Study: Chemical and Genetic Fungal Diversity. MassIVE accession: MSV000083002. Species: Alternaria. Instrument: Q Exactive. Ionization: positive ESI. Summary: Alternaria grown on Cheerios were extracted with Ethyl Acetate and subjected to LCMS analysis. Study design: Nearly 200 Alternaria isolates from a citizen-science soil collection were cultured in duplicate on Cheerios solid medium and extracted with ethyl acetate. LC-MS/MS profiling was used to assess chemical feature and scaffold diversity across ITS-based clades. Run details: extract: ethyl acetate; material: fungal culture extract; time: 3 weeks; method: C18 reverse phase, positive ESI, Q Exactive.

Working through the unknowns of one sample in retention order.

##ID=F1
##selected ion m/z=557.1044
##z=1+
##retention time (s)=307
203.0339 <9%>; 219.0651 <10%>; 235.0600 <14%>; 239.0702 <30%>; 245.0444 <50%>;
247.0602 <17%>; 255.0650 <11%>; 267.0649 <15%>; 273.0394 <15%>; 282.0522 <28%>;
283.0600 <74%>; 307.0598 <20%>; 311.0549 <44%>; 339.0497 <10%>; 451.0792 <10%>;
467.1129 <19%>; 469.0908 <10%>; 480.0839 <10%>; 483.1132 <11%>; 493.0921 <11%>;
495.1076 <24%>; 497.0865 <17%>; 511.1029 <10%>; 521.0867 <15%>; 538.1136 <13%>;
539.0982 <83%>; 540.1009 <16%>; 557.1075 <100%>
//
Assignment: Ion formula probably C28H22NaO11+. Another ion of the same compound would help confirm this. (p = 0.64).
Peak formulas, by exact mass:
  203.0339: C11H7O4+
  219.0651: C12H11O4+
  235.0600: C12H11O5+
  239.0702: C15H11O3+
  245.0444: C13H9O5+
  247.0602: C13H11O5+
  255.0650: C15H11O4+
  267.0649: C16H11O4+
  273.0394: C14H9O6+
  282.0522: C16H10O5+•
  283.0600: C16H11O5+
  307.0598: C18H11O5+
  311.0549: C17H11O6+
  339.0497: C18H11O7+
  451.0792: C25H16NaO7+ (loss of C3H6O4)
  480.0839: C28H16O8+•
  497.0865: C28H17O9+ (loss of H5NaO2)
  557.1075: C28H22NaO11+ (precursor)

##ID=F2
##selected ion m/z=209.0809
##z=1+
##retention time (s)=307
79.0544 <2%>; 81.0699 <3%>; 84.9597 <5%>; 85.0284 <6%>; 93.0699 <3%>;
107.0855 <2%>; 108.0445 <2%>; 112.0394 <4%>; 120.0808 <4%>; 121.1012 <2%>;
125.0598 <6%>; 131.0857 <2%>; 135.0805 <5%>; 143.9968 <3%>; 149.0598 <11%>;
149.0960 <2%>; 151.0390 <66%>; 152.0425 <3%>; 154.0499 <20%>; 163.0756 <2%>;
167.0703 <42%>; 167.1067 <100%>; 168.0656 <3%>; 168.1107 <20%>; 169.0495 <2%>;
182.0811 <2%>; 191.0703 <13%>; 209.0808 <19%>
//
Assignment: Ion formula probably C11H13O4+.

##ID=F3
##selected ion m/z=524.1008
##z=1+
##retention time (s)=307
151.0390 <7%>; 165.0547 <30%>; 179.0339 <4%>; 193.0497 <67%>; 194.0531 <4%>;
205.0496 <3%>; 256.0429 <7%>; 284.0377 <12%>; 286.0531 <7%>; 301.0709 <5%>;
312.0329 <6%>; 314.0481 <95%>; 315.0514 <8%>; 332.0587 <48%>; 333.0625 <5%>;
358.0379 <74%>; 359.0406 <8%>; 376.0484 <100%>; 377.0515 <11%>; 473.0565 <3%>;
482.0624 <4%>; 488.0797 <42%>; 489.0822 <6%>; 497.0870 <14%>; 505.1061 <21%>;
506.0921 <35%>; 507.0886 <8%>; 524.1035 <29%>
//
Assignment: Neutral losses: 2 H2O to 488.0797. Candidate ion formulas, none certain: C26H22NO9S+ (score 0.63, explains 83%). Under C26H22NO9S+: peaks explained: 506.0921 C26H20NO8S+, 488.0797 C26H18NO7S+, 376.0484 C17H14NO7S+, 358.0379 C17H12NO6S+, 332.0587 C16H14NO5S+, 314.0481 C16H12NO4S+, 312.0329 C16H10NO4S+, 301.0709 C16H13O6+, 286.0531 C15H12NO3S+, 284.0377 C15H10NO3S+, 256.0429 C14H10NO2S+, 193.0497 C10H9O4+, 165.0547 C9H9O3+, 151.0390 C8H7O3+.
